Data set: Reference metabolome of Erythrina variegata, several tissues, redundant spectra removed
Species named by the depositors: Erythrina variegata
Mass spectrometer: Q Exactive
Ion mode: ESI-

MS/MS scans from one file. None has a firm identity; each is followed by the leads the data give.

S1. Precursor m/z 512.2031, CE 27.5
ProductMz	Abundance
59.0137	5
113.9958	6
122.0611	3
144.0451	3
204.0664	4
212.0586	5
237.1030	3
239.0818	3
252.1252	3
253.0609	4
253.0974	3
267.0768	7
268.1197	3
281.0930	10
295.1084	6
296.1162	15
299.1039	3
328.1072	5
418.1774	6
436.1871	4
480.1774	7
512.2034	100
Losses from the precursor: CH4O to 480.1774. Fragments with one fitting formula: 122.0611 C7H8NO-, 59.0137 C2H3O2-.

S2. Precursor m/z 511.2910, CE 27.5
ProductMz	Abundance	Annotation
165.1284	21	C11H17O-
183.1389	100	C11H19O2-
209.1181	4	C12H17O3-
227.1287	14	C12H19O4-
301.1656	11	C15H25O6-
511.2907	43	C27H43O9- (precursor)
Ion formula probably C27H43O9-.

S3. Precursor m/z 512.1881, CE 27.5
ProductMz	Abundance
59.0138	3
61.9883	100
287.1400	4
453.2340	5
Candidate ion formulas, none certain: C22H30N3O11-, score 0.13.

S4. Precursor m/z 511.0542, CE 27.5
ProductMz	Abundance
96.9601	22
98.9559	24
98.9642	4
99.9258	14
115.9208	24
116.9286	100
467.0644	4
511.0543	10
Likely inorganic or metal-containing ion.

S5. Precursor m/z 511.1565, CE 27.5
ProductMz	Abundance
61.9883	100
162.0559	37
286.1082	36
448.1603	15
Candidate ion formulas, none certain: C22H27N2O12-, score 0.68. If C22H27N2O12-: fragments: 286.1082 C16H16NO4-, 162.0559 C9H8NO2-.

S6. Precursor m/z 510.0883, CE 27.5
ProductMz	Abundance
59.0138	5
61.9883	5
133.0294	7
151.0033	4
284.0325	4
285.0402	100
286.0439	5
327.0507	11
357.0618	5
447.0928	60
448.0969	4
Fragments with one fitting formula: 59.0138 C2H3O2-.

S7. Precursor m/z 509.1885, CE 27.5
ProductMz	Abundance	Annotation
57.0344	33	C3H5O-
59.0137	16	C2H3O2-
99.0451	20	C5H7O2-
101.0244	8	C4H5O3-
125.0243	5	C6H5O3-
145.0770	58	C9H9N2-
161.0454	10	C6H9O5-
170.0722	3
188.0827	43	C10H10N3O-
214.0984	34	C12H12N3O-
256.1088	16	C14H14N3O2-
304.1299	30	C15H18N3O4-
322.1404	100	C15H20N3O5- (loss of C7H9NO5)
323.1435	6
365.1466	6
466.1835	6	C21H28N3O9- (loss of HNCO)
C22H29N4O10-; most likely C22H30N4O10 as [M-H]-. No structure assigned.

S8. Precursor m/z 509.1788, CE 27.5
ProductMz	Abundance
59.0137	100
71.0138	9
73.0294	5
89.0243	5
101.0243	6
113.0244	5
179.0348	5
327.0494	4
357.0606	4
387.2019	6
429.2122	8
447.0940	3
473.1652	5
Candidate ion formulas, none certain: C21H34O12P-, score 0.67. If C21H34O12P-: peaks explained: 429.2122 C21H33O9-, 387.2019 C19H31O8-, 179.0348 C9H7O4-, 113.0244 C5H5O3-, 101.0243 C4H5O3-, 89.0243 C3H5O3-, 73.0294 C3H5O2-, 71.0138 C3H3O2-, 59.0137 C2H3O2-.

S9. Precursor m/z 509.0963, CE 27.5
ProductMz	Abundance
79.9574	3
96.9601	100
Likely inorganic or metal-containing ion.

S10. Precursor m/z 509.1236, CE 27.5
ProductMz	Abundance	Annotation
59.0137	2	C2H3O2-
108.0215	4	C6H4O2-•
109.0296	10	C6H5O2-
121.0293	2	C7H5O2-
123.0451	4	C7H7O2-
137.0243	3	C7H5O3-
239.0349	2
240.0426	2	C14H8O4-•
301.0501	2
302.0586	2	C19H10O4-•
317.0818	4	C20H13O4- (loss of C10H8O4)
341.0443	2
357.0772	4	C22H13O5- (loss of C8H8O3)
369.0398	3
370.0486	3
385.0719	5	C23H13O6- (loss of C7H8O2)
411.0887	3	C25H15O6- (loss of C5H6O2)
426.1107	7	C26H18O6-•
435.0858	2
441.1349	3
494.1013	15	C29H18O8-•
509.1238	100	C30H21O8- (precursor)
Ion formula probably C30H21O8-.

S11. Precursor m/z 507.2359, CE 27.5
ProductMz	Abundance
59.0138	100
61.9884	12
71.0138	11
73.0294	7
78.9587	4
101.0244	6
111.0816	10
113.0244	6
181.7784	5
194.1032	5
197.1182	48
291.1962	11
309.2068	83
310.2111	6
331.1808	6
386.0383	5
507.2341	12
Fragments with one fitting formula: 113.0244 C5H5O3-, 111.0816 C7H11O-, 101.0244 C4H5O3-, 73.0294 C3H5O2-, 71.0138 C3H3O2-, 59.0138 C2H3O2-. Candidate ion formulas, none certain: C25H35N2O9-, score 0.23.

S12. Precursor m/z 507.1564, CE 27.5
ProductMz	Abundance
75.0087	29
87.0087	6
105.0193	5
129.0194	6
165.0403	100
Fragments with one fitting formula: 105.0193 C3H5O4-, 87.0087 C3H3O3-, 75.0087 C2H3O3-.

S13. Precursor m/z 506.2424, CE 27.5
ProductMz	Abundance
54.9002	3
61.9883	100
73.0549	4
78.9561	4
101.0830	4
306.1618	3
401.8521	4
Not annotated.

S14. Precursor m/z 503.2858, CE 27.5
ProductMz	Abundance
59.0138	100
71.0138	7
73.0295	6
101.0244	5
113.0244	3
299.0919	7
Fragments with one fitting formula: 101.0244 C4H5O3-, 73.0295 C3H5O2-, 71.0138 C3H3O2-, 59.0138 C2H3O2-.

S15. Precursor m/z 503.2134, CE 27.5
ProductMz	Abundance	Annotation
59.0138	30	C2H3O2-
71.0138	12	C3H3O2-
89.0244	7	C3H5O3-
96.9600	16
101.0244	7	C4H5O3-
113.0246	9	C5H5O3-
117.0348	8	C8H5O-
123.0815	9	C8H11O-
135.0452	15	C8H7O2-
171.1178	10	C13H15-
179.0349	13	C9H7O4-
237.1495	15	C14H21O3-
281.1393	100	C15H21O5-
283.0610	26
305.1022	7
305.1391	10	C17H21O5- (loss of C6H14O7)
311.0558	37
323.1500	9	C17H23O6- (loss of C6H12O6)
339.0508	25
383.0789	6
431.0982	22
459.0931	20
Likely CC(C=CC1(O)C2(C)COC1(C)CC(O)C2)=CC(=O)OC1OC(CO)C(O)C(O)C1O or a close isomer (C21H32O10, [M+CH3COO]-).
Ranked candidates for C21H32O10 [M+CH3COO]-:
0.29 CC(C=CC1(O)C2(C)COC1(C)CC(O)C2)=CC(=O)OC1OC(CO)C(O)C(O)C1O
0.12 dihydrophaseic acid 4-O-glucoside, CC(C=CC1(O)C2(C)COC1(C)CC(OC1OC(CO)C(O)C(O)C1O)C2)=CC(=O)O
0.03 CC1C2(OC3OC(CO)C(O)C(O)C3O)CC34CC(=O)OC3(CC(O)C4C)C1(C)CO2
0.56 other

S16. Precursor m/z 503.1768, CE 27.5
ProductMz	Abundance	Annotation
59.0138	17	C2H3O2-
71.0139	8	C3H3O2-
75.0086	5	C2H3O3-
89.0243	8	C3H5O3-
101.0245	6	C4H5O3-
113.0242	4	C5H5O3-
134.0371	4
149.0242	16	C8H5O3-
160.0164	5
164.0478	16	C9H8O3-•
165.0404	12	C5H9O6-
175.0035	26
175.0394	5	C10H7O3-
190.0270	70	C10H6O4-•
205.0504	75	C11H9O4-
206.0560	4
223.0609	34	C11H11O5-
265.0711	14	C13H13O6-
283.0612	11
311.0555	17
431.0974	13
503.1771	100	C22H31O13- (precursor)
[M-H]- of C22H32O13; a weak lead is COc1cc(C=CC(=O)OCC2OC(OCC(O)C(C)(O)CO)C(O)C(O)C2O)cc(OC)c1O or something close to it. Likely class: Fatty Acyls.
Ranked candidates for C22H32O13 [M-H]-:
0.07 COc1cc(C=CC(=O)OCC2OC(OCC(O)C(C)(O)CO)C(O)C(O)C2O)cc(OC)c1O
0.06 COc1cc(C=CC(=O)OCC2OC(OCC(C)(O)C(O)CO)C(O)C(O)C2O)cc(OC)c1O
0.87 other

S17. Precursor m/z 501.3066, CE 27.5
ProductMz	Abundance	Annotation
59.0138	86	C2H3O2-
101.0244	3
113.0245	5	C5H5O3-
279.2326	100	C18H31O2-
280.2362	4
C26H45O9-; most likely C24H42O7 as [M+CH3COO]-. No structure assigned.

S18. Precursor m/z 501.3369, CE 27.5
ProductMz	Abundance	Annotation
149.0971	24	C10H13O-
163.1127	100	C11H15O-
325.2169	29	C22H29O2- (loss of C12H16O)
337.2173	14	C23H29O2- (loss of C11H16O)
501.3371	93	C34H45O3- (precursor)
[M-H]- of C34H46O3; a weak lead is Cc1cc(Cc2cc(C(C)(C)C)cc(Cc3cc(C)cc(C(C)(C)C)c3O)c2O)c(O)c(C(C)(C)C)c1 or something close to it. Likely class: Benzene and substituted derivatives.
Ranked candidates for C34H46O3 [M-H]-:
0.42 Cc1cc(Cc2cc(C(C)(C)C)cc(Cc3cc(C)cc(C(C)(C)C)c3O)c2O)c(O)c(C(C)(C)C)c1
0.29 Cc1cc(C(C)(C)C)cc(Cc2cc(C(C)(C)C)cc(Cc3cc(C(C)(C)C)cc(C)c3O)c2O)c1O
0.04 Cc1cc(Cc2ccc(C(C)(C)C)c(Cc3cc(C)cc(C(C)(C)C)c3O)c2O)c(O)c(C(C)(C)C)c1
0.25 other

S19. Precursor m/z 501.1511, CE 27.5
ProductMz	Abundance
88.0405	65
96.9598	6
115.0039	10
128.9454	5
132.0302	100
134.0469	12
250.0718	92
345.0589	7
The ion at 250.0718 would be the monomer if this is a proton-bound dimer. Fragments with one fitting formula: 115.0039 C4H3O4-, 88.0405 C3H6NO2-.

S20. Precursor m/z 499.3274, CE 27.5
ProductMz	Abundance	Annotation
59.0138	100	C2H3O2-
365.2696	10	C22H37O4- (loss of C5H10O4)
Ion formula probably C27H47O8-.

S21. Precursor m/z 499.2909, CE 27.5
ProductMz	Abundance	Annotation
59.0137	100	C2H3O2-
71.0138	4
113.0243	5	C5H5O3-
277.2168	87	C18H29O2-
278.2203	4
Ion formula probably C26H43O9-.

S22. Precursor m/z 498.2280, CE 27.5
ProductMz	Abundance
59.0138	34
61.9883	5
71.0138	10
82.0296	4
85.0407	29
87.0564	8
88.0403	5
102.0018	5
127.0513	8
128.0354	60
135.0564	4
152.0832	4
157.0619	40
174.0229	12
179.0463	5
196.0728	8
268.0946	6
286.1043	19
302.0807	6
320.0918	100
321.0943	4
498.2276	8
Candidate ion formulas, none certain: C23H36N3O7S-, score 0.52. If right, neutral C23H37N3O7S, [M-H]-. If C23H36N3O7S-: assigned ions: 320.0918 C11H18N3O6S-, 286.1043 C11H16N3O6-, 268.0946 C11H14N3O5-, 196.0728 C8H10N3O3-, 179.0463 C8H7N2O3-, 174.0229 C6H8NO3S-, 157.0619 C6H9N2O3-, 152.0832 C7H10N3O-, 135.0564 C7H7N2O-, 128.0354 C5H6NO3-, 127.0513 C5H7N2O2-, 102.0018 C3H4NOS-, 88.0403 C3H6NO2-, 87.0564 C3H7N2O-, 85.0407 C3H5N2O-, 71.0138 C3H3O2-, 59.0138 C2H3O2-.
